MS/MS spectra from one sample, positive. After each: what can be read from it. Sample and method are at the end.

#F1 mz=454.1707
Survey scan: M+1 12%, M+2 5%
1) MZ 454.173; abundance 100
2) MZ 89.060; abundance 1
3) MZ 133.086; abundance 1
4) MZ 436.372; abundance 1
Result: Best ion formula, uncertain: C24H30KO6+. The selected precursor is its M+1 isotope peak. RT 67 s. Energy setting: 35.

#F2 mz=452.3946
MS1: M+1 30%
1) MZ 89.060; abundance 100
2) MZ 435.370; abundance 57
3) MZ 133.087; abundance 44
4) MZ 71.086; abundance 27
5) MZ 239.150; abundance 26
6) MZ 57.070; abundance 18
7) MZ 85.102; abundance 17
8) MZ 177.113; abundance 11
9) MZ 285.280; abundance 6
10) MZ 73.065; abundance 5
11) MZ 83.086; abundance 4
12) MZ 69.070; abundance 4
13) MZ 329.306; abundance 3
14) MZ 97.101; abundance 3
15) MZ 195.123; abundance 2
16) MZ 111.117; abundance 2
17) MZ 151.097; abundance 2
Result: [M+NH4]+ of C24H50O6; a weak lead is CCCCCCCCCCCCCCOCCOCCOCCOCCOCCO or something close to it. Likely class: Organooxygen compounds. RT 67 s. Energy setting: 35.
Peaks: 57.070 C4H9+; 71.086 C5H11+; 73.065 C4H9O+; 85.102 C6H13+; 239.150 C10H23O6+; 435.370 C24H51O6+
Chance of each structure for C24H50O6 [M+NH4]+: CCCCCCCCCCCCCCOCCOCCOCCOCCOCCO, p=55%; other, p=45%

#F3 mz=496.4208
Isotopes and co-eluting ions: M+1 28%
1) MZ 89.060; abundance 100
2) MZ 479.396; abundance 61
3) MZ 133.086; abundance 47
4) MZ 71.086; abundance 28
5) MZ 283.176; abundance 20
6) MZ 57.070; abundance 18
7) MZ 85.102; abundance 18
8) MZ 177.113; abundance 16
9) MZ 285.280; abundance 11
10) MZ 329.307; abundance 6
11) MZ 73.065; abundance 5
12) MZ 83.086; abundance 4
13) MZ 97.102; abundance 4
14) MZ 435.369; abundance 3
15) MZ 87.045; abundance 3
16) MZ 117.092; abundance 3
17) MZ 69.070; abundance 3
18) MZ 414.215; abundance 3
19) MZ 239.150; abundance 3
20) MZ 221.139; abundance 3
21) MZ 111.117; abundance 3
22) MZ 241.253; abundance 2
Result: [M+NH4]+ of C26H54O7; a weak lead is 3,6,9,12,15,18-Hexaoxadotriacontan-1-ol, CCCCCCCCCCCCCCOCCOCCOCCOCCOCCOCCO or something close to it. Likely class: Organooxygen compounds. RT 67 s. Energy setting: 35.
Peaks: 57.070 C4H9+; 71.086 C5H11+; 73.065 C4H9O+; 83.086 C6H11+; 85.102 C6H13+; 97.102 C7H13+; 283.176 C12H27O7+; 479.396 C26H55O7+
Chance of each structure for C26H54O7 [M+NH4]+: 3,6,9,12,15,18-Hexaoxadotriacontan-1-ol, CCCCCCCCCCCCCCOCCOCCOCCOCCOCCOCCO, p=57%; other, p=43%

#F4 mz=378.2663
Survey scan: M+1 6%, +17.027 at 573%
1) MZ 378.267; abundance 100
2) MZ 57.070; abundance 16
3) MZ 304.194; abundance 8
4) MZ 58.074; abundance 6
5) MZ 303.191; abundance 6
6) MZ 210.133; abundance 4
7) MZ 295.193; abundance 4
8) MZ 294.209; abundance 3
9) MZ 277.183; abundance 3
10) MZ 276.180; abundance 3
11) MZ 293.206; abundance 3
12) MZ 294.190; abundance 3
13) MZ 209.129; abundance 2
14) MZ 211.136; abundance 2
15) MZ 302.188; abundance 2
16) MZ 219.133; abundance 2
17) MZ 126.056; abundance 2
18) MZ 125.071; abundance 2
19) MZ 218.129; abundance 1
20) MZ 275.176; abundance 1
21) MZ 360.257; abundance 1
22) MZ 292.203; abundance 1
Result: Tentatively CC(C)(C)C(=O)Nc1cc(NC(=O)C(C)(C)C)cc(NC(=O)C(C)(C)C)c1 (C21H33N3O3, [M+H]+). The selected precursor is its M+2 isotope peak. RT 67 s. Energy setting: 35.

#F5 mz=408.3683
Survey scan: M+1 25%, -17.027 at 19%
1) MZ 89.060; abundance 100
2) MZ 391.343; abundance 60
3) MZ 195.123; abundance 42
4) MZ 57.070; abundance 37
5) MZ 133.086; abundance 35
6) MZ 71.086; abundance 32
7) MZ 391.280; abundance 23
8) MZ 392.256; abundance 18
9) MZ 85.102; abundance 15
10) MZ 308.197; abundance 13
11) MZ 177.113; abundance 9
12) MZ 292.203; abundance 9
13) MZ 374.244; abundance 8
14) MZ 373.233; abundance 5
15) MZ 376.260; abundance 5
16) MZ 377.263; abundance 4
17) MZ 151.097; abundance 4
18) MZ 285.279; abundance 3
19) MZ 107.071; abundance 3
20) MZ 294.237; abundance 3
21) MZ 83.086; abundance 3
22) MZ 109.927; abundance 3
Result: [M+NH4]+ of C22H46O5; a weak lead is 2-[2-[2-(2-tetradecoxyethoxy)ethoxy]ethoxy]ethanol, CCCCCCCCCCCCCCOCCOCCOCCOCCO or something close to it. Likely class: Organooxygen compounds. RT 68 s. Energy setting: 35.
Peaks: 57.070 C4H9+; 71.086 C5H11+; 85.102 C6H13+; 195.123 C8H19O5+; 391.343 C22H47O5+
Chance of each structure for C22H46O5 [M+NH4]+: 2-[2-[2-(2-tetradecoxyethoxy)ethoxy]ethoxy]ethanol, CCCCCCCCCCCCCCOCCOCCOCCOCCO, p=67%; other, p=33%

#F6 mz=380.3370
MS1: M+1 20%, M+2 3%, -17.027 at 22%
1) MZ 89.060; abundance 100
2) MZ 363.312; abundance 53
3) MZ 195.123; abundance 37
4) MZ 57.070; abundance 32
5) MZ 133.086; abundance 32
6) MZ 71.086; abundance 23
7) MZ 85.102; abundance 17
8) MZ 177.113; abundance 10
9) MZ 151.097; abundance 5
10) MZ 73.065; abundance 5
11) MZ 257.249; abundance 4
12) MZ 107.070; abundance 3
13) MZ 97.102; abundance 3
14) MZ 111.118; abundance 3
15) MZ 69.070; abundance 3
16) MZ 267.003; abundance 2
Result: [M+NH4]+ of C20H42O5; probably 3,6,9,12-Tetraoxatetracosan-1-ol, CCCCCCCCCCCCOCCOCCOCCOCCO or a near isomer. Likely class: Organooxygen compounds. RT 68 s. Energy setting: 35.
Peaks: 57.070 C4H9+; 71.086 C5H11+; 73.065 C4H9O+; 85.102 C6H13+; 151.097 C6H15O4+; 195.123 C8H19O5+; 363.312 C20H43O5+
Chance of each structure for C20H42O5 [M+NH4]+: 3,6,9,12-Tetraoxatetracosan-1-ol, CCCCCCCCCCCCOCCOCCOCCOCCO, p=79%; 2-[2-[2-[2-(5-methylundecoxy)ethoxy]ethoxy]ethoxy]ethanol, CCCCCCC(C)CCCCOCCOCCOCCOCCO, p=5%; other, p=16%

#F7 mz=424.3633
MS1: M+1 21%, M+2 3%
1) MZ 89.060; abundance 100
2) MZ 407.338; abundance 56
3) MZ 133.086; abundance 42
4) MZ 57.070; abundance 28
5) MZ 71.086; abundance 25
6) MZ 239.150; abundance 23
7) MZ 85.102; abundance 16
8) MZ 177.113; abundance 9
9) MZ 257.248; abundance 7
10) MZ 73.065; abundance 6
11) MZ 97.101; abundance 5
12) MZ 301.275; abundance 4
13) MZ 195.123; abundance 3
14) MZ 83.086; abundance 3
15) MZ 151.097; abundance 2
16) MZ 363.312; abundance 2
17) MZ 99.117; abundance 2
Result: [M+NH4]+ of C22H46O6; probably Laureth-5, CCCCCCCCCCCCOCCOCCOCCOCCOCCO or a near isomer. RT 68 s. Energy setting: 35.
Peaks: 57.070 C4H9+; 71.086 C5H11+; 73.065 C4H9O+; 85.102 C6H13+; 97.101 C7H13+; 239.150 C10H23O6+; 407.338 C22H47O6+
Chance of each structure for C22H46O6 [M+NH4]+: Laureth-5, CCCCCCCCCCCCOCCOCCOCCOCCOCCO, p=75%; other, p=25%

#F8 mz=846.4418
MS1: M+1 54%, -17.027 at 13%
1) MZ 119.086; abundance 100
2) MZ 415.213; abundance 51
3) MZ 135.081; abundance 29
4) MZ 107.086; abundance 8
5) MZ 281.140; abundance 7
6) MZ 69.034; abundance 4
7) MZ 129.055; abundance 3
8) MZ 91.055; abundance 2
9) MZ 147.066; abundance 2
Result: Best ion formula, uncertain: C48H64NO12+. Another ion of the same compound would help confirm this. RT 68 s. Energy setting: 35.
Peaks: 69.034 C4H5O+; 107.086 C8H11+; 119.086 C9H11+; 135.081 C9H11O+; 281.140 C15H21O5+; 415.213 C24H31O6+

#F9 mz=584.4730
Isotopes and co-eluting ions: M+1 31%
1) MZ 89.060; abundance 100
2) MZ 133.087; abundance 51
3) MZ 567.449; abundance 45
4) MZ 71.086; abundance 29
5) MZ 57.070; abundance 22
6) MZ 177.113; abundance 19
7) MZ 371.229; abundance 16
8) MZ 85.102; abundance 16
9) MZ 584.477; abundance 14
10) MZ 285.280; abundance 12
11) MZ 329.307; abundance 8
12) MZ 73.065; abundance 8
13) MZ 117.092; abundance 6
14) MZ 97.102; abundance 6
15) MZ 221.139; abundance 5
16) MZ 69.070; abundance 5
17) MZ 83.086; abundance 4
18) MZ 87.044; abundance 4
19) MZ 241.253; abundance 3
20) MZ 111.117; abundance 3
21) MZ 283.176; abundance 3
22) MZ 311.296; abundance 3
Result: [M+NH4]+ of C30H62O9; a weak lead is CCCCCCCCCCCCCCOCCOCCOCCOCCOCCOCCOCCOCCO or something close to it. Likely class: Organooxygen compounds. RT 69 s. Energy setting: 35.
Peaks: 57.070 C4H9+; 69.070 C5H9+; 71.086 C5H11+; 73.065 C4H9O+; 83.086 C6H11+; 85.102 C6H13+; 87.044 C4H7O2+; 89.060 C4H9O2+; 97.102 C7H13+; 117.092 C6H13O2+; 133.087 C6H13O3+; 177.113 C8H17O4+; 221.139 C10H21O5+; 285.280 C18H37O2+; 371.229 C16H35O9+; 567.449 C30H63O9+; 584.477 precursor
Chance of each structure for C30H62O9 [M+NH4]+: CCCCCCCCCCCCCCOCCOCCOCCOCCOCCOCCOCCOCCO, p=69%; other, p=31%

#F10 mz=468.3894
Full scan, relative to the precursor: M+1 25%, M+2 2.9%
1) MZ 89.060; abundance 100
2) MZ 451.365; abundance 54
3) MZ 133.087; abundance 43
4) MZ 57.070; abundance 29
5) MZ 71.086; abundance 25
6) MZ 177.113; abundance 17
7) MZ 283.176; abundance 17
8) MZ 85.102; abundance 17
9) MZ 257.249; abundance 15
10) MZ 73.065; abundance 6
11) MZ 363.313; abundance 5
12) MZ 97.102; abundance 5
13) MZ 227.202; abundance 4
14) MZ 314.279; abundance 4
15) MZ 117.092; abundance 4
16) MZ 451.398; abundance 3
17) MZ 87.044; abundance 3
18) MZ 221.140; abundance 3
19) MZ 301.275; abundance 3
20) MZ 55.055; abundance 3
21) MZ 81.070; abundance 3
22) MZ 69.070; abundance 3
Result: [M+NH4]+ of C24H50O7; a weak lead is Hexaethylene glycol monododecyl ether, CCCCCCCCCCCCOCCOCCOCCOCCOCCOCCO or something close to it. Likely class: Organooxygen compounds. RT 69 s. Energy setting: 35.
Peaks: 57.070 C4H9+; 71.086 C5H11+; 73.065 C4H9O+; 85.102 C6H13+; 97.102 C7H13+; 257.249 C16H33O2+; 283.176 C12H27O7+; 363.313 C20H43O5+; 451.365 C24H51O7+
Chance of each structure for C24H50O7 [M+NH4]+: Hexaethylene glycol monododecyl ether, CCCCCCCCCCCCOCCOCCOCCOCCOCCOCCO, p=56%; other, p=44%

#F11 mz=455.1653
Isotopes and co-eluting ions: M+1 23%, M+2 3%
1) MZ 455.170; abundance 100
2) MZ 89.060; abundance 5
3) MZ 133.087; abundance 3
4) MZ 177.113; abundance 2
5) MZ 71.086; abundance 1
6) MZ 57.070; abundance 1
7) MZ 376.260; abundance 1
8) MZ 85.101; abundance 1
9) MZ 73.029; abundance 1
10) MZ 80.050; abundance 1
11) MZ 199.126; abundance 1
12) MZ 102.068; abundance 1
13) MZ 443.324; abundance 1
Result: Best ion formula, uncertain: C24H30KO6+. The selected precursor is its M+2 isotope peak. RT 70 s. Energy setting: 35.

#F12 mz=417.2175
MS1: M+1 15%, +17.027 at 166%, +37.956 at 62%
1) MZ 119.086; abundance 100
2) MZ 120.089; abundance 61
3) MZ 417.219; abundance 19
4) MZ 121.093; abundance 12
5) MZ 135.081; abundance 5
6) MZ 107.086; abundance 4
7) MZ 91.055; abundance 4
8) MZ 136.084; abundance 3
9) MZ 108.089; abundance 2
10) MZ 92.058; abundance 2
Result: Formula candidates: C26H29N2O3+ (78% of fragment height). The first would be C26H28N2O3 as [M+H]+. Assuming C26H29N2O3+: main product ions: 135.081 C9H11O+, 119.086 C9H11+, 107.086 C8H11+, 91.055 C7H7+. RT 70 s. Energy setting: 35.

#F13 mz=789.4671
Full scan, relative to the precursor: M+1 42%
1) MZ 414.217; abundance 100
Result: Best ion formula, uncertain: C42H66KN6O6+. Another ion of the same compound would help confirm this. RT 71 s. Energy setting: 35.

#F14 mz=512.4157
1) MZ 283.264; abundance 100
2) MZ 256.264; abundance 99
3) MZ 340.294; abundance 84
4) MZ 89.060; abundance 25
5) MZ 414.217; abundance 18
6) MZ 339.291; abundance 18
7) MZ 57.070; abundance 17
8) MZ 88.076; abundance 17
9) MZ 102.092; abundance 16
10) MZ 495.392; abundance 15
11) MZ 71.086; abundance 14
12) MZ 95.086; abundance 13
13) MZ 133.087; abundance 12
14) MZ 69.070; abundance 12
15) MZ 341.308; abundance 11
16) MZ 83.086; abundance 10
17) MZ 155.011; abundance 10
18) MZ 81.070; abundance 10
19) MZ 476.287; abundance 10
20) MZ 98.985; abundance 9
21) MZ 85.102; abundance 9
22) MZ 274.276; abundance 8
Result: Ion formula C26H58NO8+; adduct and structure open. Likely class: Organooxygen compounds. A better scan would help confirm this. The spectrum may be mixed. RT 71 s. Energy setting: 35.
Peaks: 57.070 C4H9+; 69.070 C5H9+; 71.086 C5H11+; 81.070 C6H9+; 83.086 C6H11+; 85.102 C6H13+; 89.060 C4H9O2+; 95.086 C7H11+; 133.087 C6H13O3+; 256.264 C16H34NO+; 274.276 C16H36NO2+; 495.392 C26H55O8+

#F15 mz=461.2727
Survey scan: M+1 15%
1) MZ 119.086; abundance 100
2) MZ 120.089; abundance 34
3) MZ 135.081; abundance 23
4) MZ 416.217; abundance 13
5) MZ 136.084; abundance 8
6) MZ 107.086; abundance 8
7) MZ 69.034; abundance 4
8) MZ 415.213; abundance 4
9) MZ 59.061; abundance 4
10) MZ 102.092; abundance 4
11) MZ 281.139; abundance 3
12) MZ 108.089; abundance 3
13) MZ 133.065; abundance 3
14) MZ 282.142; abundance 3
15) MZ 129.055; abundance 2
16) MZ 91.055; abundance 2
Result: Precursor loses C2H7N to 416.217. RT 71 s. Energy setting: 35.

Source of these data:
Sample origin: Vibrio cholerae
MS platform: Thermo Fusion Orbitrap
Run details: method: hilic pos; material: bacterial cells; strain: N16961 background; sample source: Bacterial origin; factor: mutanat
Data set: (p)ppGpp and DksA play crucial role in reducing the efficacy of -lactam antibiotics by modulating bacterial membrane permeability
